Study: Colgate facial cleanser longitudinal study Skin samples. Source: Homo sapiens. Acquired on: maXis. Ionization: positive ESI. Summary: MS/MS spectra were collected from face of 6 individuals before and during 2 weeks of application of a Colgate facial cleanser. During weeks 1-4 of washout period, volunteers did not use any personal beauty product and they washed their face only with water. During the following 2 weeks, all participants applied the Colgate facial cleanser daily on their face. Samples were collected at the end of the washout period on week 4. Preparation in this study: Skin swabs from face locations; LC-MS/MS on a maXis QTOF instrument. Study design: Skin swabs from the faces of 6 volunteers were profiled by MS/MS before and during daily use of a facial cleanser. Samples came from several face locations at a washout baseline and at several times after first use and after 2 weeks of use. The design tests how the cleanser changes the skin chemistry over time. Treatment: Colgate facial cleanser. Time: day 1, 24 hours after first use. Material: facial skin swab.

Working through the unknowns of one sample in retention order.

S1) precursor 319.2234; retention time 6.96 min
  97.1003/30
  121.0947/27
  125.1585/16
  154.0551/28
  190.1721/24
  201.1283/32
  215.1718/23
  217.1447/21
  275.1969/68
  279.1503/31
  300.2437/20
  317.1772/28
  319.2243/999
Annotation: Best ion formula, uncertain: C20H31O3+. This scan alone may not settle the call.

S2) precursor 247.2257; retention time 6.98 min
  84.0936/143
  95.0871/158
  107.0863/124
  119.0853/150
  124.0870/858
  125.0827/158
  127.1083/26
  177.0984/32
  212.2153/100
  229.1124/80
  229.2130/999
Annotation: Best ion formula, uncertain: C14H31O3+. This scan alone may not settle the call.

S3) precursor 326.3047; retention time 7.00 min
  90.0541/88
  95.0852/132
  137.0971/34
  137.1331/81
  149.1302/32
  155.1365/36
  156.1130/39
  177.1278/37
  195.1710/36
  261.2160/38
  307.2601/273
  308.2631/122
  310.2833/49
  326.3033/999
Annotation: Ion formula C20H40NO2+; adduct and structure open.

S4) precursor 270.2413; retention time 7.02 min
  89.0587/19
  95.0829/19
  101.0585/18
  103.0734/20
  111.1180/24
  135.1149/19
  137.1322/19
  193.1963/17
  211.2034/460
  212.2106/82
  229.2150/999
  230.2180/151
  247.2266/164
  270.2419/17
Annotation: Ion formula C16H32NO2+; adduct and structure open. This scan alone may not settle the call. Confidence 0.96.

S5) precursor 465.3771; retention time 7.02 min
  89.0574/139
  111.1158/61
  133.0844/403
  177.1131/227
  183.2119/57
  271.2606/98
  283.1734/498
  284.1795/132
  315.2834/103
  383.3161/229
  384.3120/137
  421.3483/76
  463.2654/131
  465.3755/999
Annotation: Best ion formula, uncertain: C25H53O7+. This scan alone may not settle the call. Confidence 0.79.
Possible structures for C25H52O7 [M+H]+ (probability): CCCCCCCCCCCCCOCCOCCOCCOCCOCCOCCO: 27% | CC(C)CCCCCCCCCCOCCOCCOCCOCCOCCOCCO: 5% | CCCCCCCCC(CCCC)OCCOCCOCCOCCOCCOCCO: 5% | CCCCCCCC(CCCCC)OCCOCCOCCOCCOCCOCCO: 4% | CCCCCCCOCCOCCOCCOCCOCCOCCOCCCCCC: 3% | something else: 56%

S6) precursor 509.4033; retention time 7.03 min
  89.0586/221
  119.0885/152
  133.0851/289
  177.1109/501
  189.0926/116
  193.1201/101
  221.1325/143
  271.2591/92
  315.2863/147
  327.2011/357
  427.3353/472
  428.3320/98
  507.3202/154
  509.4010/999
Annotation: Best ion formula, uncertain: C27H57O8+.

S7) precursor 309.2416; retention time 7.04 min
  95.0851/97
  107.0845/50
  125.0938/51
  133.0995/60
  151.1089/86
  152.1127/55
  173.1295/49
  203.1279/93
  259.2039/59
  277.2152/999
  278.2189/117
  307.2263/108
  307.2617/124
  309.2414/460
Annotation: C19H33O3+; most likely C19H32O3 as [M+H]+. No structure assigned. This scan alone may not settle the call. Confidence 0.78.

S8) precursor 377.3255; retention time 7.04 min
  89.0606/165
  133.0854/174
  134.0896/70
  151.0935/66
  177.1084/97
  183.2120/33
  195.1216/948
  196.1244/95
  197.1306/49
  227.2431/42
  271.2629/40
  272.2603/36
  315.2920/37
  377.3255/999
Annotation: Tentatively 2-[2-[2-(2-tridecoxyethoxy)ethoxy]ethoxy]ethanol, CCCCCCCCCCCCCOCCOCCOCCOCCO or a related isomer (C21H44O5, [M+H]+). Confidence 0.53.
Possible structures for C21H44O5 [M+H]+ (probability): 2-[2-[2-(2-tridecoxyethoxy)ethoxy]ethoxy]ethanol, CCCCCCCCCCCCCOCCOCCOCCOCCO: 53% | something else: 47%

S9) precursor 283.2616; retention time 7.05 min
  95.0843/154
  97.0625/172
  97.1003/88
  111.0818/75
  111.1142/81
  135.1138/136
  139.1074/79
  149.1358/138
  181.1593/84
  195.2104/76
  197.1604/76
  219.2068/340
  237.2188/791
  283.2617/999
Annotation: Ion formula C18H35O2+; adduct and structure open. This scan alone may not settle the call. Much of the strong signal is not assigned to this ion.

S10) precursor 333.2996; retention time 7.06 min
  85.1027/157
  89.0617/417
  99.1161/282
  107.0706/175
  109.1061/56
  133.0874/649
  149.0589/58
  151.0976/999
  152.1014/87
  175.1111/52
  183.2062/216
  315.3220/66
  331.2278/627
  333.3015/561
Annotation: Ion formula C19H41O4+; adduct and structure open. This scan alone may not settle the call. Much of the strong signal is not assigned to this ion.

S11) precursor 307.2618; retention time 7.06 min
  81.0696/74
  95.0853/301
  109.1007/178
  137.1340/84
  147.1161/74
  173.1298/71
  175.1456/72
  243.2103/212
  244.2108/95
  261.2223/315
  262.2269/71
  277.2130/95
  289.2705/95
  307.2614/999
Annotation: Likely the lipid FA 18:3 ethyl ester (C20H34O2, [M+H]+). Confidence 0.75.

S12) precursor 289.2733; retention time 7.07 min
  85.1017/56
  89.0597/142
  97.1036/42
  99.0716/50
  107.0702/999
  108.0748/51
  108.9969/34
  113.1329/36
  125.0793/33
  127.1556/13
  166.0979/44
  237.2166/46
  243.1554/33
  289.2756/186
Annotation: C17H37O3+; most likely C17H36O3 as [M+H]+. No structure assigned. This scan alone may not settle the call. Confidence 0.89.
Possible structures for C17H36O3 [M+H]+ (probability): 2-(2-tridecoxyethoxy)ethanol, CCCCCCCCCCCCCOCCOCCO: 10% | something else: 90%

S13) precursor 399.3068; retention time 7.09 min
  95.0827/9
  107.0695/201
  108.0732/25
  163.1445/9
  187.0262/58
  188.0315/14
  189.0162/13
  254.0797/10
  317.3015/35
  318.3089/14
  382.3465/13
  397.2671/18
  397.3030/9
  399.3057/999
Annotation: C21H44NaO5+; most likely C21H44O5 as [M+Na]+. No structure assigned. This ion alone may not settle the call. Confidence 0.90.

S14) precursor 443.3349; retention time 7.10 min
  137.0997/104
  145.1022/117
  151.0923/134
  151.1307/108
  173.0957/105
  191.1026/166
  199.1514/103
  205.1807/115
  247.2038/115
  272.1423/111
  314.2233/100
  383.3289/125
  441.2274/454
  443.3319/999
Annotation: Ion formula C23H48NaO6+; adduct and structure open. This ion alone may not settle the call.

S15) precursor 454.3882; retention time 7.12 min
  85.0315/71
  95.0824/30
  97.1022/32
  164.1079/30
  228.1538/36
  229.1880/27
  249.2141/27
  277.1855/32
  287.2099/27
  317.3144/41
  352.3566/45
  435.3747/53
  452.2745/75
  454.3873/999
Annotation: Best ion formula, uncertain: C27H52NO4+. This scan alone may not settle the call.

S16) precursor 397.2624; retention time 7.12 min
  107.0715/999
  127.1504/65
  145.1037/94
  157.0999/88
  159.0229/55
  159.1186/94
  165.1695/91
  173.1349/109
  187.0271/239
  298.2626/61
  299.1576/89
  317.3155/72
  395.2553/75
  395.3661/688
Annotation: Best ion formula, uncertain: C19H41O6S+. This scan alone may not settle the call.

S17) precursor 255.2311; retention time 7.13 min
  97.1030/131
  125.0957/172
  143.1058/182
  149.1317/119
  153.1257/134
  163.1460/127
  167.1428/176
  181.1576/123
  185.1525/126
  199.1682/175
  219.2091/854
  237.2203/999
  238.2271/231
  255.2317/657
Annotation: Likely the lipid FA 16:1 (C16H30O2, [M+H]+). Confidence 0.80.

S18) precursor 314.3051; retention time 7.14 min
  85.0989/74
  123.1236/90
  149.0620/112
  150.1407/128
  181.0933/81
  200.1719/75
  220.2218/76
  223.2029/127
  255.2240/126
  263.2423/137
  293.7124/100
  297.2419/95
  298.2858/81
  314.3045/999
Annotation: Best ion formula, uncertain: C19H40NO2+.

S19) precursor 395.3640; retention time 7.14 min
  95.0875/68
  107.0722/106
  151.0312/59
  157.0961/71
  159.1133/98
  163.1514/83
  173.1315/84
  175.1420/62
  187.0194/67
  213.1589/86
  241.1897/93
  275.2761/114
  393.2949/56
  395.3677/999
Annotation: Best ion formula, uncertain: C29H47+. This scan alone may not settle the call.

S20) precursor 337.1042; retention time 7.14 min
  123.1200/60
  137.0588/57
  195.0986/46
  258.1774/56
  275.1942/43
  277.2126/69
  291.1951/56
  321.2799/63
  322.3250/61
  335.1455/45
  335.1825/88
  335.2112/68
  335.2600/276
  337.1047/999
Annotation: Ion formula C18H18NaO5+; adduct and structure open. This ion alone may not settle the call.

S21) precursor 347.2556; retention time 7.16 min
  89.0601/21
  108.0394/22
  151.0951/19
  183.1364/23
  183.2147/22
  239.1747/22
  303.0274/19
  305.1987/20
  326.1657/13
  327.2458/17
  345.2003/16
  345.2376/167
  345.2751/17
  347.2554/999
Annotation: Ion formula C20H36NaO3+; adduct and structure open. This ion alone may not settle the call.

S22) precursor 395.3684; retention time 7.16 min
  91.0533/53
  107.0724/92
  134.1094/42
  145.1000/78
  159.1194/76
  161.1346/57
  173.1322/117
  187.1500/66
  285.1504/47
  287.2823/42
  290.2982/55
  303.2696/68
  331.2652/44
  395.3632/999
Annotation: Best ion formula, uncertain: C29H47+. This scan alone may not settle the call.

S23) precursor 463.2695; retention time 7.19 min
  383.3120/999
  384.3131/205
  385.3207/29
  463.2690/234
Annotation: Likely 2-[2-(2-pentadecoxyethoxy)ethoxy]ethyl hydrogen sulfate, CCCCCCCCCCCCCCCOCCOCCOCCOS(=O)(=O)O or a close isomer (C21H44O7S, [M+Na]+). Class: Organic sulfuric acids and derivatives. Confidence 0.71.
Possible structures for C21H44O7S [M+Na]+ (probability): 2-[2-(2-pentadecoxyethoxy)ethoxy]ethyl hydrogen sulfate, CCCCCCCCCCCCCCCOCCOCCOCCOS(=O)(=O)O: 71% | something else: 29%

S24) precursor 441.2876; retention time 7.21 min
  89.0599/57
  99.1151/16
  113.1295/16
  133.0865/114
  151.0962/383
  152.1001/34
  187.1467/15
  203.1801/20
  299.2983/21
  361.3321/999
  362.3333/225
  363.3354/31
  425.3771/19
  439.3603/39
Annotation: Fragments: 361.3321 C21H45O4+, 151.0962 C6H15O4+, 133.0865 C6H13O3+. Tentatively 2-[2-(2-pentadecoxyethoxy)ethoxy]ethyl hydrogen sulfate, CCCCCCCCCCCCCCCOCCOCCOCCOS(=O)(=O)O or a related isomer (C21H44O7S, [M+H]+). Class: Organic sulfuric acids and derivatives. Confidence 0.63.
Possible structures for C21H44O7S [M+H]+ (probability): 2-[2-(2-pentadecoxyethoxy)ethoxy]ethyl hydrogen sulfate, CCCCCCCCCCCCCCCOCCOCCOCCOS(=O)(=O)O: 63% | something else: 37%

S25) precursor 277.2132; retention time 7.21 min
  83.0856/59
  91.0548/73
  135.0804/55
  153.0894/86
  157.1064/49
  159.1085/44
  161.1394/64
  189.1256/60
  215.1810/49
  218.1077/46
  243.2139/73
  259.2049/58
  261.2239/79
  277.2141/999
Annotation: Best ion formula, uncertain: C18H29O2+. This scan alone may not settle the call.

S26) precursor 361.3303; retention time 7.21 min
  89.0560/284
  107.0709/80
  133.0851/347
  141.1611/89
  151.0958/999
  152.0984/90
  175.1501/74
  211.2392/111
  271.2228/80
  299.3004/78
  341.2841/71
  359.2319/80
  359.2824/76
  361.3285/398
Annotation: C21H45O4+; most likely C21H44O4 as [M+H]+. No structure assigned. This scan alone may not settle the call. Confidence 0.85.
Possible structures for C21H44O4 [M+H]+ (probability): 2-[2-(2-pentadecoxyethoxy)ethoxy]ethanol, CCCCCCCCCCCCCCCOCCOCCOCCO: 39% | 1-[2-[2-(2-heptoxyethoxy)ethoxy]ethoxy]octane, CCCCCCCCOCCOCCOCCOCCCCCCC: 3% | something else: 58%

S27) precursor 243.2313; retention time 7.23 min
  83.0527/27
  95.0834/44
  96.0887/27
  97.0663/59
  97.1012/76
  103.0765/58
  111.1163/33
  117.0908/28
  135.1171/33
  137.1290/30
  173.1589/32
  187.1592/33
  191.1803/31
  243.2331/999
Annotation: Ion formula C15H31O2+; adduct and structure open.

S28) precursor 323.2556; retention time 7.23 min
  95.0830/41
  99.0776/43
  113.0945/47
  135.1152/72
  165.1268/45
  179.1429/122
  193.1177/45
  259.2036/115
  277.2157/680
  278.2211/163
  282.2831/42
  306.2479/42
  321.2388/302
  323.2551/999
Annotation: A weak lead: FA 20:3;O, C20H34O3, [M+H]+. This scan alone may not settle the call. Confidence 0.52.

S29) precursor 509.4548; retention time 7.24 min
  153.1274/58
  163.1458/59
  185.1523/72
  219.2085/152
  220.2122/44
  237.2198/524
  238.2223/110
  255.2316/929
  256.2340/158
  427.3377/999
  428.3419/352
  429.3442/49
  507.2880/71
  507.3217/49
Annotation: Best ion formula, uncertain: C32H61O4+. This ion alone may not settle the call. Much of the strong signal is not assigned to this ion.
